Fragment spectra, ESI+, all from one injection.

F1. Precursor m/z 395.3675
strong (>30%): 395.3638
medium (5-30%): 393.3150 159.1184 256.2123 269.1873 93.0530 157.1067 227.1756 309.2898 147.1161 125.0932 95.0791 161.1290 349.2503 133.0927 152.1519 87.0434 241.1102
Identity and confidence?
Tentative composition C29H47+. This scan alone may not settle the call. Some main peaks are unassigned, so the spectrum may be mixed. Retention time: 9.0 min.

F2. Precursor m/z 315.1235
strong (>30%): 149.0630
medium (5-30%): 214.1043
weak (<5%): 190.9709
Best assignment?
Tentative composition C18H19O5+. This scan alone may not settle the call. Some main peaks are unassigned, so the spectrum may be mixed. Retention time: 8.9 min.

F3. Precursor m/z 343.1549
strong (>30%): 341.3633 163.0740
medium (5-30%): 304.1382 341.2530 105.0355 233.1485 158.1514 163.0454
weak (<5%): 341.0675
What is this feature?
The ion is C20H23O5+. Some main peaks are unassigned, so the spectrum may be mixed. Retention time: 8.9 min.

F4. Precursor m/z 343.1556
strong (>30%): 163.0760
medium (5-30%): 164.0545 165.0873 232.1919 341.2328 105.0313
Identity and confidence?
[M+H]+ of C20H22O5, probably Di(propylene glycol) dibenzoate, CC(COCC(C)OC(=O)c1ccccc1)OC(=O)c1ccccc1. Retention time: 9.1 min.
Candidates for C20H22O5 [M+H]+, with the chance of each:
Di(propylene glycol) dibenzoate, CC(COCC(C)OC(=O)c1ccccc1)OC(=O)c1ccccc1 0.82
something else 0.18

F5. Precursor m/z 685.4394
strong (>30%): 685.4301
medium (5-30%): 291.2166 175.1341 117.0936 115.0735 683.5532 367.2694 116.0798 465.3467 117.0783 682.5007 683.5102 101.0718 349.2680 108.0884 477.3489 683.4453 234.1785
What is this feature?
Tentative composition C42H63NaO4P+. This ion alone may not settle the call. Retention time: 8.8 min.

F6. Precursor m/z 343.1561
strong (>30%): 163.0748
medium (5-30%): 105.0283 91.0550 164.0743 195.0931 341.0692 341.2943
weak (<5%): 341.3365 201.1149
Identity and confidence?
[M+H]+ of C20H22O5, probably Di(propylene glycol) dibenzoate, CC(COCC(C)OC(=O)c1ccccc1)OC(=O)c1ccccc1. This scan alone may not settle the call. Retention time: 8.8 min.
Candidates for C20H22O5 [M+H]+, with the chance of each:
Di(propylene glycol) dibenzoate, CC(COCC(C)OC(=O)c1ccccc1)OC(=O)c1ccccc1 0.73
2-(2-benzoyloxypropoxy)propyl benzoate, CC(COC(=O)c1ccccc1)OCC(C)OC(=O)c1ccccc1 0.04
something else 0.23

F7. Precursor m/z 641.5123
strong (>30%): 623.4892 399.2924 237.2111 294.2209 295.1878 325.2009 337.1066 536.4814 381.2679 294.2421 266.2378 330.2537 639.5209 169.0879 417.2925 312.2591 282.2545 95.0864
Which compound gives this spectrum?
Tentative composition C36H69N2O7+. Retention time: 9.1 min.
Candidates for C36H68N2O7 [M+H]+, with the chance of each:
CC(C)CCCCCCCCCCCC(=O)OC(CCCCCCCCCCC(C)C)CC(=O)NCC(=O)NC(CO)C(=O)O 0.38
Topostin D (D640), CCCCCCCCCCCCCC(CC(=O)NCC(=O)NC(CO)C(=O)O)OC(=O)CCCCCCCCCCCC(C)C 0.09
NAGlySer 15:0/16:0, CCCCCCCCCCCCCCC(=O)OC(CCCCCCCC)CCCCCCC(=O)NCC(=O)NC(CO)C(=O)O 0.03
something else 0.50

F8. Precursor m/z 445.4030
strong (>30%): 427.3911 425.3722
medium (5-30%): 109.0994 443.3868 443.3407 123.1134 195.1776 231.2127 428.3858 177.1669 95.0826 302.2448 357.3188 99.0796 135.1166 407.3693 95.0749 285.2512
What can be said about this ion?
Mass differences fit H2O to 427.3911. Probably FA 30:4, C30H52O2, as [M+H]+. Retention time: 8.7 min.

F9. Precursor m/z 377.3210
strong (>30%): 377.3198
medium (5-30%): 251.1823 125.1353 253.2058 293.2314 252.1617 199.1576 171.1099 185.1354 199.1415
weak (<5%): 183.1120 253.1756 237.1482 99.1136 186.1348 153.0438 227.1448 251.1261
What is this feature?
Tentative composition C28H41+. Retention time: 9.0 min.

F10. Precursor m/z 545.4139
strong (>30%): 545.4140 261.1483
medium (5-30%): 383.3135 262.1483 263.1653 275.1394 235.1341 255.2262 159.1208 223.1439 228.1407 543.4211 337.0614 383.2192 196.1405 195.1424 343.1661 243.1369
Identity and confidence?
Tentative composition C32H58NaO5+. This ion alone may not settle the call. Retention time: 8.9 min.

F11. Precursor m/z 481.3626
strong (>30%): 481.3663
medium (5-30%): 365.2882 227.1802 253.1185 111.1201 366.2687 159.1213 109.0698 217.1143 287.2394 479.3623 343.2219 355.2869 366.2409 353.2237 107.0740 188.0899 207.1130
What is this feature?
Tentative formulas, best first: C27H49N2O5+ (66% of fragment height). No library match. Retention time: 8.7 min.

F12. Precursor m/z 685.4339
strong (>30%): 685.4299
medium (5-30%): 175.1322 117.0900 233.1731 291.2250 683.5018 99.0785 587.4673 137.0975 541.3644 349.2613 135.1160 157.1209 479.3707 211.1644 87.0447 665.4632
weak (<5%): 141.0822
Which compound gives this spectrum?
Tentative composition C42H63NaO4P+. This ion alone may not settle the call. Retention time: 8.7 min.

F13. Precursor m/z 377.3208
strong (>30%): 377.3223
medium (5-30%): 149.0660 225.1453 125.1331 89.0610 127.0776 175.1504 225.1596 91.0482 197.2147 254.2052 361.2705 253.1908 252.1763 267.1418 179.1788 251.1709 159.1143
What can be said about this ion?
Tentative composition C28H41+. This scan alone may not settle the call. Retention time: 9.0 min.

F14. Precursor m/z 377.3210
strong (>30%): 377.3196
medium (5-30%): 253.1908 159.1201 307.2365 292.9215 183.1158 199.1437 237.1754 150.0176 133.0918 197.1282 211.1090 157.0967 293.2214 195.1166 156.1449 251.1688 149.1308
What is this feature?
Tentative composition C28H41+. This scan alone may not settle the call. Retention time: 8.9 min.

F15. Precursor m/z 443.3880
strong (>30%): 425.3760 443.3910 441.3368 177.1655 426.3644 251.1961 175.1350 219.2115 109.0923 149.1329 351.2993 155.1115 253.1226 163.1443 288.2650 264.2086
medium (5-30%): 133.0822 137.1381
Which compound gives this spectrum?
Mass differences fit H2O to 425.3760. Tentative composition C30H51O2+. Retention time: 9.0 min.

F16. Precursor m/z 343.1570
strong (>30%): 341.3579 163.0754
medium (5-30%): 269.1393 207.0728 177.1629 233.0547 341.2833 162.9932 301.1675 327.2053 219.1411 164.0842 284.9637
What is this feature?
The ion is C20H23O5+. This scan alone may not settle the call. Some main peaks are unassigned, so the spectrum may be mixed. Retention time: 9.0 min.

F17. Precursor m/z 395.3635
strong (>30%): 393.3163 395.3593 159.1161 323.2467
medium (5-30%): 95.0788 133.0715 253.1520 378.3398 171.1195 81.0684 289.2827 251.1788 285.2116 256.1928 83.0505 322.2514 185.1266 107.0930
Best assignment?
Mass differences fit NH3 to 378.3398. No confident formula. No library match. Retention time: 9.0 min.

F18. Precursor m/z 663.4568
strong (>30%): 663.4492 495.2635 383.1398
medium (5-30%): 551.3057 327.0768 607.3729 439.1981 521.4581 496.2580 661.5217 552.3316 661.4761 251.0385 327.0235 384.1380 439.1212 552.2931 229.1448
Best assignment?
The ion is C42H64O4P+. This scan alone may not settle the call. Retention time: 8.8 min.

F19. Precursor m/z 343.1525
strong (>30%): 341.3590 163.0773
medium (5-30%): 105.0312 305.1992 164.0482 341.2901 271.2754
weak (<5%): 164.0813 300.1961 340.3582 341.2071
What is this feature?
The ion is C20H23O5+. Some main peaks are unassigned, so the spectrum may be mixed. Retention time: 8.9 min.

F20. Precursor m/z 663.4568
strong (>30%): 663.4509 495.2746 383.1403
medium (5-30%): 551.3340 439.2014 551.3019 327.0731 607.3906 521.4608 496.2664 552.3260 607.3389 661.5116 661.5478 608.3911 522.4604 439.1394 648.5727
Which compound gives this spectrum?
Ion C42H64O4P+, likely [M+H]+ of C42H63O4P; structure open. Retention time: 8.8 min.

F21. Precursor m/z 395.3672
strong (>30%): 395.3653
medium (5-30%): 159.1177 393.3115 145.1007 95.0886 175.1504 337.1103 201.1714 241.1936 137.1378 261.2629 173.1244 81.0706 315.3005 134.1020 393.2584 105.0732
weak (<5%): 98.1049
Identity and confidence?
Tentative composition C29H47+. This scan alone may not settle the call. Retention time: 9.1 min.

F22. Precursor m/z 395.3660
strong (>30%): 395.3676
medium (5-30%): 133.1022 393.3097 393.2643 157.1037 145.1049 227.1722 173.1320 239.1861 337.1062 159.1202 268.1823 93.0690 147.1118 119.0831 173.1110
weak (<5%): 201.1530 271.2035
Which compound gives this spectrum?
Tentative composition C29H47+. This scan alone may not settle the call. Retention time: 9.1 min.

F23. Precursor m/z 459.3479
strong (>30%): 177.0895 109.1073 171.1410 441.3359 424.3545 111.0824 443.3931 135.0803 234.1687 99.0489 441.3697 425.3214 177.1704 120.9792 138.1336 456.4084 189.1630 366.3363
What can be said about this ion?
Mass differences fit H2O to 441.3359. No confident formula. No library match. Retention time: 8.9 min.

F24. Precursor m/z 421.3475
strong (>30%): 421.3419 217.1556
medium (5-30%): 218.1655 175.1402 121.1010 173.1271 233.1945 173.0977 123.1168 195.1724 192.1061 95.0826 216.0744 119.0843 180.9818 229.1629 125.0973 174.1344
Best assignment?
The ion is C30H45O+. This scan alone may not settle the call. Retention time: 8.7 min.

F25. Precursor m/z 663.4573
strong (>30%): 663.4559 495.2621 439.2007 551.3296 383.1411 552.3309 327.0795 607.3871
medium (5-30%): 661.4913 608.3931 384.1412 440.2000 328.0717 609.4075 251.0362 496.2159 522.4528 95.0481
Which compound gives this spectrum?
[M+H]+ of C42H63O4P, probably Tris(2,4-di-tert-butylphenyl)phosphate, CC(C)(C)c1ccc(OP(=O)(Oc2ccc(C(C)(C)C)cc2C(C)(C)C)Oc2ccc(C(C)(C)C)cc2C(C)(C)C)c(C(C)(C)C)c1. Class: Organic phosphoric acids and derivatives. Retention time: 8.8 min.
Candidates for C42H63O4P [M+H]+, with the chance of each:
Tris(2,4-di-tert-butylphenyl)phosphate, CC(C)(C)c1ccc(OP(=O)(Oc2ccc(C(C)(C)C)cc2C(C)(C)C)Oc2ccc(C(C)(C)C)cc2C(C)(C)C)c(C(C)(C)C)c1 0.80
something else 0.20

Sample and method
Species: Homo sapiens
Instrument: maXis
Study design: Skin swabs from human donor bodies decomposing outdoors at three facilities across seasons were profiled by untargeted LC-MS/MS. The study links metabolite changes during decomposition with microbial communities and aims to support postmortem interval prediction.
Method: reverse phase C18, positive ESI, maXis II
Material: skin swab
Clinical group: deceased
Treatment: decomposition of donor body outdoors
Extract: 80% methanol
Project: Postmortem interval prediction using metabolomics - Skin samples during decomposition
